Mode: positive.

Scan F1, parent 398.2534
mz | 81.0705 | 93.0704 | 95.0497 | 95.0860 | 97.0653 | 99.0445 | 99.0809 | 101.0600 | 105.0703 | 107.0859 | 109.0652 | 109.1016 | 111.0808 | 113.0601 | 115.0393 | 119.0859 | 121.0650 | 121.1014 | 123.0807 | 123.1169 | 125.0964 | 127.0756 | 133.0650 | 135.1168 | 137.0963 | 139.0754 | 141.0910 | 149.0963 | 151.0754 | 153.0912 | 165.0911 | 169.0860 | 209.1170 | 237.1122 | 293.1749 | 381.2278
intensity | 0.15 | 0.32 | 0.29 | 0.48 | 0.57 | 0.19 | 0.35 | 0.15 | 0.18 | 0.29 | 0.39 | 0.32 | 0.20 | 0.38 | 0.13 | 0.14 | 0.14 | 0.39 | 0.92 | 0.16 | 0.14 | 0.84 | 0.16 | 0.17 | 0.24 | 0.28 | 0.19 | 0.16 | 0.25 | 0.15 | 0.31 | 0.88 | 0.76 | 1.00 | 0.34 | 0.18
ion | C6H9+ | C7H9+ | C6H7O+ | C7H11+ | C6H9O+ | C5H7O2+ | C6H11O+ | C5H9O2+ | C8H9+ | C8H11+ | C7H9O+ | C8H13+ | C7H11O+ | C6H9O2+ | C5H7O3+ | C9H11+ | C8H9O+ | - | - | C9H15+ | C8H13O+ | C7H11O2+ | C9H9O+ | C10H15+ | - | C8H11O2+ | C8H13O2+ | C10H13O+ | C9H11O2+ | C9H13O2+ | C10H13O2+ | C9H13O3+ | C12H17O3+ | C13H17O4+ | C17H25O4+ | C21H33O6+
What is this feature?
Ion formula probably C21H36NO6+. Retention 609 s.

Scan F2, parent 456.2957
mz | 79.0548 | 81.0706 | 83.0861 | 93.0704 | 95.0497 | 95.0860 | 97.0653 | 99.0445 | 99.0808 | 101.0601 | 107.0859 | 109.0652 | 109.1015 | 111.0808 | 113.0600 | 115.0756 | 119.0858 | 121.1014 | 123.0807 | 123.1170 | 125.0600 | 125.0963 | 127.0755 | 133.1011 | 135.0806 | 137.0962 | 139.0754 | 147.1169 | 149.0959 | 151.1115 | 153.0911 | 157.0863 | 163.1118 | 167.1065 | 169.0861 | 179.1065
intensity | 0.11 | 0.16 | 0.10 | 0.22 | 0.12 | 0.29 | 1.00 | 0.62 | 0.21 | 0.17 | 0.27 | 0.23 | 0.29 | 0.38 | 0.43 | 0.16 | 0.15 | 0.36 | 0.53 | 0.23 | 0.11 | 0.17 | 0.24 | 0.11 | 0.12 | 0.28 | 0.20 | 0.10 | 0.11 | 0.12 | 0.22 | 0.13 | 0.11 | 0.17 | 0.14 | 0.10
ion | C6H7+ | C6H9+ | C6H11+ | C7H9+ | C6H7O+ | C7H11+ | C6H9O+ | C5H7O2+ | C6H11O+ | C5H9O2+ | C8H11+ | C7H9O+ | C8H13+ | C7H11O+ | C6H9O2+ | C6H11O2+ | C9H11+ | - | - | C9H15+ | C7H9O2+ | C8H13O+ | C7H11O2+ | C10H13+ | C9H11O+ | - | C8H11O2+ | C11H15+ | C10H13O+ | C10H15O+ | C9H13O2+ | C8H13O3+ | C11H15O+ | C10H15O2+ | C9H13O3+ | C11H15O2+
Best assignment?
Likely formula C24H38O7 ([M+NH4]+, ion C24H42NO7+). Retention 604 s.

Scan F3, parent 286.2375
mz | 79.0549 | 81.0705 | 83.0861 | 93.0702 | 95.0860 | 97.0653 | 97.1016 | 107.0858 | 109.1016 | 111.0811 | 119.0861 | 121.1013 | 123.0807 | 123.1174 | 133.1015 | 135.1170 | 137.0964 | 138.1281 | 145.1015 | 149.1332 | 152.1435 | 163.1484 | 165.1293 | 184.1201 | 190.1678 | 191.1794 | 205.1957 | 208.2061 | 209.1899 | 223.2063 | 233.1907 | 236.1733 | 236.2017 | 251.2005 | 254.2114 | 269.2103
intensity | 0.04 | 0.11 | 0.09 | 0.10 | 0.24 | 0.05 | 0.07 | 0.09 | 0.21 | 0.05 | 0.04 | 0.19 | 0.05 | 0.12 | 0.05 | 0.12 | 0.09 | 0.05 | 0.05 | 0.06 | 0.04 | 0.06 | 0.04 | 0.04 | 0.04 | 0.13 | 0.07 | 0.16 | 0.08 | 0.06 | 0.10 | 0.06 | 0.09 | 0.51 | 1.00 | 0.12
ion | C6H7+ | C6H9+ | C6H11+ | C7H9+ | C7H11+ | C6H9O+ | C7H13+ | C8H11+ | C8H13+ | C7H11O+ | C9H11+ | - | - | C9H15+ | C10H13+ | C10H15+ | - | C9H16N+ | C11H13+ | C11H17+ | - | - | - | - | - | C14H23+ | C15H25+ | C14H26N+ | C14H25O+ | C15H27O+ | C16H25O+ | - | C15H26NO+ | C16H27O2+ | - | -
Best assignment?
Likely formula C16H31NO3 ([M+H]+, ion C16H32NO3+). Retention 600 s.

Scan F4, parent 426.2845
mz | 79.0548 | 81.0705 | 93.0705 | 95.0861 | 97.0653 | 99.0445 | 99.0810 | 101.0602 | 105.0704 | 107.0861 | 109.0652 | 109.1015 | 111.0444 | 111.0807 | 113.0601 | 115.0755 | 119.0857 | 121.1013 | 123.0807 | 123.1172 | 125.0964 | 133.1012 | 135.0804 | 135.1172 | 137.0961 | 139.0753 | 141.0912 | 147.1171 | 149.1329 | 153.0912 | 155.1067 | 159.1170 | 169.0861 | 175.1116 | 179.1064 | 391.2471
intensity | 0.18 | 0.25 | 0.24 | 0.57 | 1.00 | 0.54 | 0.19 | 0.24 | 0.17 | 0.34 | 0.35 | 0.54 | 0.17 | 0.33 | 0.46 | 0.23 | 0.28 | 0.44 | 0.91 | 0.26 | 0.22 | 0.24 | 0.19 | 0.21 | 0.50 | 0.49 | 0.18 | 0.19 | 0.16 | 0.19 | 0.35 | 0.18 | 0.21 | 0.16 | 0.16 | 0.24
ion | C6H7+ | C6H9+ | C7H9+ | C7H11+ | C6H9O+ | C5H7O2+ | C6H11O+ | C5H9O2+ | C8H9+ | C8H11+ | C7H9O+ | C8H13+ | C6H7O2+ | C7H11O+ | C6H9O2+ | C6H11O2+ | C9H11+ | - | - | C9H15+ | C8H13O+ | C10H13+ | C9H11O+ | C10H15+ | - | C8H11O2+ | C8H13O2+ | C11H15+ | C11H17+ | C9H13O2+ | C9H15O2+ | C12H15+ | C9H13O3+ | C12H15O+ | C11H15O2+ | -
What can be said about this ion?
Likely formula C23H36O6 ([M+NH4]+, ion C23H40NO6+). Retention 611 s.

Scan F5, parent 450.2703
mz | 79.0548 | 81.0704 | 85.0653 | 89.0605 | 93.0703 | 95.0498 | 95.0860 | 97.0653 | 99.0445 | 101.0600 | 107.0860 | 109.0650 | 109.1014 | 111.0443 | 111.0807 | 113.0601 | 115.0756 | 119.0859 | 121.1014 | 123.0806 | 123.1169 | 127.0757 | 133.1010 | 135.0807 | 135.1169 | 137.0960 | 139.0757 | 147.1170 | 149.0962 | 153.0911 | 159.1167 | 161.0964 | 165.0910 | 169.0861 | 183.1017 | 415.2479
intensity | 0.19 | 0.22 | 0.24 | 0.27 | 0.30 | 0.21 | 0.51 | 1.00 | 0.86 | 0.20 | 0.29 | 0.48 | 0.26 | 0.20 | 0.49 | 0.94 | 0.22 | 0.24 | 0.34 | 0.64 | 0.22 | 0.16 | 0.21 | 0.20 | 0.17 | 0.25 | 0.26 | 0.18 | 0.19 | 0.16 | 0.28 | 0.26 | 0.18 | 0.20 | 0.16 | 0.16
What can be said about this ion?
Candidate ion formulas, none certain: C21H40NO9+ (92% of fragment height). The first would be C21H36O9 as [M+NH4]+. Under C21H40NO9+: fragment formulas: 183.1017 C10H15O3+, 169.0861 C9H13O3+, 165.0910 C10H13O2+, 161.0964 C11H13O+, 159.1167 C12H15+, 153.0911 C9H13O2+, 149.0962 C10H13O+, 147.1170 C11H15+, 139.0757 C8H11O2+, 135.1169 C10H15+, 135.0807 C9H11O+, 133.1010 C10H13+, 127.0757 C7H11O2+, 123.1169 C9H15+, 119.0859 C9H11+, 115.0756 C6H11O2+, 113.0601 C6H9O2+, 111.0807 C7H11O+, 111.0443 C6H7O2+, 109.1014 C8H13+, 109.0650 C7H9O+, 107.0860 C8H11+, 101.0600 C5H9O2+, 99.0445 C5H7O2+, 97.0653 C6H9O+, 95.0860 C7H11+, 95.0498 C6H7O+, 93.0703 C7H9+, 89.0605 C4H9O2+, 85.0653 C5H9O+, 81.0704 C6H9+, 79.0548 C6H7+. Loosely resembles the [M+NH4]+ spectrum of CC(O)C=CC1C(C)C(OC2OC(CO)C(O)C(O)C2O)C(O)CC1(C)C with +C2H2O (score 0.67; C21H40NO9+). Retention 611 s.

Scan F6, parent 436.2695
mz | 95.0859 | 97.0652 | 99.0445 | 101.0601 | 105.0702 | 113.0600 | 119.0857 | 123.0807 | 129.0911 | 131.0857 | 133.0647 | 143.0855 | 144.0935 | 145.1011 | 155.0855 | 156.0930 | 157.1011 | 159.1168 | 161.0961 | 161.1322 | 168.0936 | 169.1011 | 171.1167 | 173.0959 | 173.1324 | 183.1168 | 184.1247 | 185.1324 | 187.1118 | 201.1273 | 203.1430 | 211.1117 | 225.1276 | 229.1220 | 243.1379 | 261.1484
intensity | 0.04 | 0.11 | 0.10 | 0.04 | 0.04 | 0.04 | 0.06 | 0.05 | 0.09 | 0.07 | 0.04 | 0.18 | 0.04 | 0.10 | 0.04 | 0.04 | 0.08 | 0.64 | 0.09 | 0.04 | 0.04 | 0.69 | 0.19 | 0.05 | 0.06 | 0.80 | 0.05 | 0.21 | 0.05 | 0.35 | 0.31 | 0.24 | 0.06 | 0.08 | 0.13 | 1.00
ion | C7H11+ | C6H9O+ | C5H7O2+ | - | - | C6H9O2+ | C9H11+ | - | C7H13O2+ | C10H11+ | - | C11H11+ | - | C11H13+ | - | - | C12H13+ | C12H15+ | C11H13O+ | - | - | C13H13+ | C13H15+ | C12H13O+ | C13H17+ | C14H15+ | - | C14H17+ | C13H15O+ | C14H17O+ | C14H19O+ | C15H15O+ | C16H17O+ | - | C16H19O2+ | -
Annotation?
Likely formula C24H34O6 ([M+NH4]+, ion C24H38NO6+). Retention 609 s.

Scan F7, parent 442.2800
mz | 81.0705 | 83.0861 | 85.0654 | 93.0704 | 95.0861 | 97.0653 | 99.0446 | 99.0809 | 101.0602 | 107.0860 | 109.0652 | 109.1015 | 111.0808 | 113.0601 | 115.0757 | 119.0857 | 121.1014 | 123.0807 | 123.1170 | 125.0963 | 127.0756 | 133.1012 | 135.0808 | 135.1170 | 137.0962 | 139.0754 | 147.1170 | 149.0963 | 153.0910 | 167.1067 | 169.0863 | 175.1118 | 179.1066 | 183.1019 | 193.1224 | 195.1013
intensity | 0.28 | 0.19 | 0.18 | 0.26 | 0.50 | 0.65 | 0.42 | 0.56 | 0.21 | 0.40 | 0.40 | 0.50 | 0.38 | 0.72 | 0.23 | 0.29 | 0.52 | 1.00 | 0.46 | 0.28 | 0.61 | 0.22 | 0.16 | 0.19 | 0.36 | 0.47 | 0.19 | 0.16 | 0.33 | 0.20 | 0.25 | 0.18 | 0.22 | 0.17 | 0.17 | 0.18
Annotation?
Candidate ion formulas, none certain: C23H40NO7+ (91% of fragment height). Under C23H40NO7+: fragments: 195.1013 C11H15O3+, 193.1224 C12H17O2+, 183.1019 C10H15O3+, 179.1066 C11H15O2+, 175.1118 C12H15O+, 169.0863 C9H13O3+, 167.1067 C10H15O2+, 153.0910 C9H13O2+, 149.0963 C10H13O+, 147.1170 C11H15+, 139.0754 C8H11O2+, 135.1170 C10H15+, 135.0808 C9H11O+, 133.1012 C10H13+, 127.0756 C7H11O2+, 125.0963 C8H13O+, 123.1170 C9H15+, 119.0857 C9H11+, 115.0757 C6H11O2+, 113.0601 C6H9O2+, 111.0808 C7H11O+, 109.1015 C8H13+, 109.0652 C7H9O+, 107.0860 C8H11+, 101.0602 C5H9O2+, 99.0809 C6H11O+, 99.0446 C5H7O2+, 97.0653 C6H9O+, 95.0861 C7H11+, 93.0704 C7H9+, 85.0654 C5H9O+, 83.0861 C6H11+, 81.0705 C6H9+. Retention 609 s.

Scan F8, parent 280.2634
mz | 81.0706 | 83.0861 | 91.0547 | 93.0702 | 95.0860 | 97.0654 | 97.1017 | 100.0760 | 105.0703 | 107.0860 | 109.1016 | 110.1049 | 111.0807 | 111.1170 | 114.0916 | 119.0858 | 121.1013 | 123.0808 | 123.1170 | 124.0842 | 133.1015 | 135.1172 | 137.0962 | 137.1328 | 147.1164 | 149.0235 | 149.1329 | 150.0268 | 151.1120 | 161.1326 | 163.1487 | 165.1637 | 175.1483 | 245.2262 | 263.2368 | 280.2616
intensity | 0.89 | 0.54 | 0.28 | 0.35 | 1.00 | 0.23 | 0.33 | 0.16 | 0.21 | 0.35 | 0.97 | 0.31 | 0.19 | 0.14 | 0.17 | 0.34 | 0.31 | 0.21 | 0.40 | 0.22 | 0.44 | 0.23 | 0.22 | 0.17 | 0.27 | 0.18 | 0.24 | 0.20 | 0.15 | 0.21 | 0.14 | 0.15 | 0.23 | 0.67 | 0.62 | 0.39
ion | C6H9+ | C6H11+ | C7H7+ | C7H9+ | C7H11+ | C6H9O+ | C7H13+ | C5H10NO+ | C8H9+ | C8H11+ | C8H13+ | - | C7H11O+ | C8H15+ | C6H12NO+ | C9H11+ | - | - | C9H15+ | - | C10H13+ | C10H15+ | - | C10H17+ | C11H15+ | - | C11H17+ | - | C10H15O+ | - | C12H19+ | C12H21+ | - | - | - | precursor
Annotation?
Probably FA 18:2 amide, C18H33NO, as [M+H]+. Retention 606 s.

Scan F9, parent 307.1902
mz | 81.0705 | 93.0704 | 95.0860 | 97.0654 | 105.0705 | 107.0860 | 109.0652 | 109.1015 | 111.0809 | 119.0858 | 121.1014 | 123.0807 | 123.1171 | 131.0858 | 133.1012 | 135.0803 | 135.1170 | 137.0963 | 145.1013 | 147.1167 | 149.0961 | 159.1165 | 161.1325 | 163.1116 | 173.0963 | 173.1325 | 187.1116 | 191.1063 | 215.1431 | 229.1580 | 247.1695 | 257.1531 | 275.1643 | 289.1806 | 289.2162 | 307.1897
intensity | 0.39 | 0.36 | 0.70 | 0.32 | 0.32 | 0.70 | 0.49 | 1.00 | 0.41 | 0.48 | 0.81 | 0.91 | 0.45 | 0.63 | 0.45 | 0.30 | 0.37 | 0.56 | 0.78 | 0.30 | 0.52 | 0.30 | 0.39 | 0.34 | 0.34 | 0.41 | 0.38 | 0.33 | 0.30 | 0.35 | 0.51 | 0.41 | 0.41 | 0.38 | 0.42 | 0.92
ion | C6H9+ | C7H9+ | C7H11+ | C6H9O+ | C8H9+ | C8H11+ | C7H9O+ | C8H13+ | C7H11O+ | C9H11+ | - | - | C9H15+ | C10H11+ | C10H13+ | C9H11O+ | C10H15+ | - | C11H13+ | C11H15+ | C10H13O+ | C12H15+ | C12H17+ | C11H15O+ | C12H13O+ | C13H17+ | C13H15O+ | - | C15H19O+ | - | C16H23O2+ | - | C17H23O3+ | C18H25O3+ | - | precursor
Best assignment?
The ion is C18H27O4+. This scan alone may not settle the call. Retention 607 s.

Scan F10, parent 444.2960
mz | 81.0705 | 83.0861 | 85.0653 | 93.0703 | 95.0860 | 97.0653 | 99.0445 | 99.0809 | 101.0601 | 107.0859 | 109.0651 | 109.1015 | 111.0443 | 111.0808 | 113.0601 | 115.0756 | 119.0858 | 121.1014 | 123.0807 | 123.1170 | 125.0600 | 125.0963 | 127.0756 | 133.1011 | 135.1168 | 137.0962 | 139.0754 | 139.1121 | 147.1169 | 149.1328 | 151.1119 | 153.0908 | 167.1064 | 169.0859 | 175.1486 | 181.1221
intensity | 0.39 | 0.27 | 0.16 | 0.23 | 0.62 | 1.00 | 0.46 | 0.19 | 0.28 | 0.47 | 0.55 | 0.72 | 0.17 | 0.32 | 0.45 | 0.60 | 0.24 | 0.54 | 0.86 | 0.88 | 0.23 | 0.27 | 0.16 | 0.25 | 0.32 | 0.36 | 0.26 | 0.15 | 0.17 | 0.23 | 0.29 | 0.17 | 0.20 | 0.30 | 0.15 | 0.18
ion | C6H9+ | C6H11+ | C5H9O+ | C7H9+ | C7H11+ | C6H9O+ | C5H7O2+ | C6H11O+ | C5H9O2+ | C8H11+ | C7H9O+ | C8H13+ | C6H7O2+ | C7H11O+ | C6H9O2+ | C6H11O2+ | C9H11+ | - | - | C9H15+ | C7H9O2+ | C8H13O+ | C7H11O2+ | C10H13+ | C10H15+ | - | C8H11O2+ | C9H15O+ | C11H15+ | C11H17+ | C10H15O+ | C9H13O2+ | C10H15O2+ | C9H13O3+ | C13H19+ | C11H17O2+
What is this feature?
Likely formula C23H38O7 ([M+NH4]+, ion C23H42NO7+). Retention 608 s.

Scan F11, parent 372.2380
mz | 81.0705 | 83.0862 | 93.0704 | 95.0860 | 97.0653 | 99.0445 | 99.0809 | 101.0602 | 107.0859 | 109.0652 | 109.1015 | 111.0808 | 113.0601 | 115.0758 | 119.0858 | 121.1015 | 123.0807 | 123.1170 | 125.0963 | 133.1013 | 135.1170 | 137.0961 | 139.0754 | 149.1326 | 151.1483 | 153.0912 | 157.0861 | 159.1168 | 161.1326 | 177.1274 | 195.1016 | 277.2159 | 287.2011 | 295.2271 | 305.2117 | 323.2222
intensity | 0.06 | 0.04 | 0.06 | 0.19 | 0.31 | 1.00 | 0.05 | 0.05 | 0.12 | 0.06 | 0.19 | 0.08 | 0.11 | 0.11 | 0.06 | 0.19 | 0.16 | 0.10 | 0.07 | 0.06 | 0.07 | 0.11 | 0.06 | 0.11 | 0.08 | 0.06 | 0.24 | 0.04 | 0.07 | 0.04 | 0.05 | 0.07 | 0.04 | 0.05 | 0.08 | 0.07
ion | C6H9+ | C6H11+ | C7H9+ | C7H11+ | C6H9O+ | C5H7O2+ | C6H11O+ | C5H9O2+ | C8H11+ | C7H9O+ | C8H13+ | C7H11O+ | C6H9O2+ | C6H11O2+ | C9H11+ | - | - | C9H15+ | C8H13O+ | C10H13+ | C10H15+ | - | C8H11O2+ | C11H17+ | C11H19+ | C9H13O2+ | C8H13O3+ | C12H15+ | C12H17+ | C12H17O+ | C11H15O3+ | - | - | C18H31O3+ | - | -
What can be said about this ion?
Likely formula C19H30O6 ([M+NH4]+, ion C19H34NO6+). Retention 603 s.

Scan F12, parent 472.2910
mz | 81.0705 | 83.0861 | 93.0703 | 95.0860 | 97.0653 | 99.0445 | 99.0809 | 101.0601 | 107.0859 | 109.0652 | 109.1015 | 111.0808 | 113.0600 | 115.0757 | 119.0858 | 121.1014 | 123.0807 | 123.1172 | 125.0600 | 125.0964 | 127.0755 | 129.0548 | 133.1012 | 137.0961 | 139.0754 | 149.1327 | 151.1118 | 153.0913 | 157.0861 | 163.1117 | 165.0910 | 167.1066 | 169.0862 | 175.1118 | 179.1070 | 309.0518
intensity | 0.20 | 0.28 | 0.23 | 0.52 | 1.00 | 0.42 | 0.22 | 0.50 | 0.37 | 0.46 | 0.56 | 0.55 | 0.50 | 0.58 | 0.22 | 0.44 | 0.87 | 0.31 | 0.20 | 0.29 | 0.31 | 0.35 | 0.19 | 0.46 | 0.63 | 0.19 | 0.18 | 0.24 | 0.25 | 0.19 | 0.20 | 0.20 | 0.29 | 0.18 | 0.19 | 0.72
ion | C6H9+ | C6H11+ | C7H9+ | C7H11+ | C6H9O+ | C5H7O2+ | C6H11O+ | C5H9O2+ | C8H11+ | C7H9O+ | C8H13+ | C7H11O+ | C6H9O2+ | C6H11O2+ | C9H11+ | - | - | C9H15+ | C7H9O2+ | C8H13O+ | C7H11O2+ | C6H9O3+ | C10H13+ | - | C8H11O2+ | C11H17+ | C10H15O+ | C9H13O2+ | C8H13O3+ | C11H15O+ | C10H13O2+ | C10H15O2+ | C9H13O3+ | C12H15O+ | C11H15O2+ | -
What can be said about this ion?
Likely formula C24H38O8 ([M+NH4]+, ion C24H42NO8+). Retention 598 s.

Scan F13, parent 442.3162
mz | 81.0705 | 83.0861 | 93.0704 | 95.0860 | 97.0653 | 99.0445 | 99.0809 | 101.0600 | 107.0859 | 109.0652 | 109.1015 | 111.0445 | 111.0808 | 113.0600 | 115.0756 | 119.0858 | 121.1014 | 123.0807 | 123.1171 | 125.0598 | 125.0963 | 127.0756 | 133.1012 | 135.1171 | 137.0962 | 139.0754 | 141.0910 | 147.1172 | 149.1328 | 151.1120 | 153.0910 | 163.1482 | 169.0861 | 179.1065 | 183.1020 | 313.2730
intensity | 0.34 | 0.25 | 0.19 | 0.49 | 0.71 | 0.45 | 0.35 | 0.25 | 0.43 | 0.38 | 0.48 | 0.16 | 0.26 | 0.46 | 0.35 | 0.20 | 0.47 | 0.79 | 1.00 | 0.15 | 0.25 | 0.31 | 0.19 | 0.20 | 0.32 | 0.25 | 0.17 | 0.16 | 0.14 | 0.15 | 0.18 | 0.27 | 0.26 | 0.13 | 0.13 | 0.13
ion | C6H9+ | C6H11+ | C7H9+ | C7H11+ | C6H9O+ | C5H7O2+ | C6H11O+ | C5H9O2+ | C8H11+ | C7H9O+ | C8H13+ | C6H7O2+ | C7H11O+ | C6H9O2+ | C6H11O2+ | C9H11+ | - | - | C9H15+ | C7H9O2+ | C8H13O+ | C7H11O2+ | C10H13+ | C10H15+ | - | C8H11O2+ | C8H13O2+ | C11H15+ | C11H17+ | C10H15O+ | C9H13O2+ | C12H19+ | C9H13O3+ | C11H15O2+ | C10H15O3+ | -
Identity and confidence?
Likely formula C24H40O6 ([M+NH4]+, ion C24H44NO6+). Retention 614 s.

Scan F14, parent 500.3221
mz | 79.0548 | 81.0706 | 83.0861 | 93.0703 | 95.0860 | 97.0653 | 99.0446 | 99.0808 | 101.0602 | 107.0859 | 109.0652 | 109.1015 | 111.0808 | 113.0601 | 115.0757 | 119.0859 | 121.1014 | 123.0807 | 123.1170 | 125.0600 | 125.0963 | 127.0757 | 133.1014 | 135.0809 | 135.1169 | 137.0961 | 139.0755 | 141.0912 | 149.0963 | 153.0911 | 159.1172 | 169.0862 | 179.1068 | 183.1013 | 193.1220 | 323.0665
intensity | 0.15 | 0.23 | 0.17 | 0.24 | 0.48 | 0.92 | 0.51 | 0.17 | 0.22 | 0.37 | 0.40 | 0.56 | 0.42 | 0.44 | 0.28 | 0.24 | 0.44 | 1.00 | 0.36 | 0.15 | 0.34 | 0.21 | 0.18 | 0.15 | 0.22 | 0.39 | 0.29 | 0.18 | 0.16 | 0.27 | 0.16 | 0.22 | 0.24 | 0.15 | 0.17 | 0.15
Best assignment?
Candidate ion formulas, none certain: C26H46NO8+ (95% of fragment height). Under C26H46NO8+: fragment formulas: 193.1220 C12H17O2+, 183.1013 C10H15O3+, 179.1068 C11H15O2+, 169.0862 C9H13O3+, 159.1172 C12H15+, 153.0911 C9H13O2+, 149.0963 C10H13O+, 141.0912 C8H13O2+, 139.0755 C8H11O2+, 135.1169 C10H15+, 135.0809 C9H11O+, 133.1014 C10H13+, 127.0757 C7H11O2+, 125.0963 C8H13O+, 125.0600 C7H9O2+, 123.1170 C9H15+, 119.0859 C9H11+, 115.0757 C6H11O2+, 113.0601 C6H9O2+, 111.0808 C7H11O+, 109.1015 C8H13+, 109.0652 C7H9O+, 107.0859 C8H11+, 101.0602 C5H9O2+, 99.0808 C6H11O+, 99.0446 C5H7O2+, 97.0653 C6H9O+, 95.0860 C7H11+, 93.0703 C7H9+, 83.0861 C6H11+, 81.0706 C6H9+, 79.0548 C6H7+. Retention 612 s.

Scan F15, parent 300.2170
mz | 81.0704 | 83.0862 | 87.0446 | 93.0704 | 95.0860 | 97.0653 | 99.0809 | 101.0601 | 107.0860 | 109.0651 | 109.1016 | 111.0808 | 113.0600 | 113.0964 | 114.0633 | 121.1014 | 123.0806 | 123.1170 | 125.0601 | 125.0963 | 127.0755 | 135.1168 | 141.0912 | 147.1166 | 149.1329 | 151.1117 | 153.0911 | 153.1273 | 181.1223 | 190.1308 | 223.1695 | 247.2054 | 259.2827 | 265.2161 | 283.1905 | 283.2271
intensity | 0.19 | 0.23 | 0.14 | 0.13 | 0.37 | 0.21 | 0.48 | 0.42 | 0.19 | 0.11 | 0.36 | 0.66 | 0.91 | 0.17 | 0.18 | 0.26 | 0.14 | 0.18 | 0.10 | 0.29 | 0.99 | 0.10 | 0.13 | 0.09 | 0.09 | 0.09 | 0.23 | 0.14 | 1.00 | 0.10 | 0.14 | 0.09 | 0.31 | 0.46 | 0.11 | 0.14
ion | C6H9+ | C6H11+ | C4H7O2+ | C7H9+ | C7H11+ | C6H9O+ | C6H11O+ | C5H9O2+ | C8H11+ | C7H9O+ | C8H13+ | C7H11O+ | C6H9O2+ | C7H13O+ | - | - | - | C9H15+ | C7H9O2+ | C8H13O+ | C7H11O2+ | C10H15+ | C8H13O2+ | C11H15+ | C11H17+ | C10H15O+ | C9H13O2+ | C10H17O+ | C11H17O2+ | - | C14H23O2+ | - | - | - | C16H27O4+ | -
Best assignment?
Likely formula C16H26O4 ([M+NH4]+, ion C16H30NO4+). Retention 598 s.

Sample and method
Source given for the study: environmental samples
Mass spectrometer: Q Exactive
Extract: solid-phase extraction, PPL cartridge
Material: seawater dissolved organic matter
Setting: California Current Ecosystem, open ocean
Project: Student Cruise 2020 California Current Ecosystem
